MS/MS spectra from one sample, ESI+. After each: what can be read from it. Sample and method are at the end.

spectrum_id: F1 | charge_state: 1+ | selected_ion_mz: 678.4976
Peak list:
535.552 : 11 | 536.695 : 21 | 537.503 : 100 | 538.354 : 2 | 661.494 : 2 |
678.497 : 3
Likely inorganic or metal-containing ion. A better scan would help confirm this. Estimated probability 0.76. Eluted at 1086 s.

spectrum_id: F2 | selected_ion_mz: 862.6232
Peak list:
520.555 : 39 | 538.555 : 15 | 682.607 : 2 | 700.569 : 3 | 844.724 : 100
Composition C46H88NO13+; not identified further. A better scan would help confirm this. Some main peaks are unassigned, so the spectrum may be mixed. Eluted at 1099 s.

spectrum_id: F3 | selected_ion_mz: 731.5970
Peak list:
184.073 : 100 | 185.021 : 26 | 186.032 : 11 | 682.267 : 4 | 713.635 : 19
A weak lead: SM 36:2;O2, C41H81N2O6P, [M+H]+. The selected precursor is its M+2 isotope peak. Estimated probability 0.57. Eluted at 1116 s.

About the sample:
Source: Homo sapiens
MS platform: LTQ Velos ETD
Sample metadata: material: blood plasma; method: LC-MS/MS lipidomics positive mode; clinical group: reference population, no known metabolic disease
Dataset: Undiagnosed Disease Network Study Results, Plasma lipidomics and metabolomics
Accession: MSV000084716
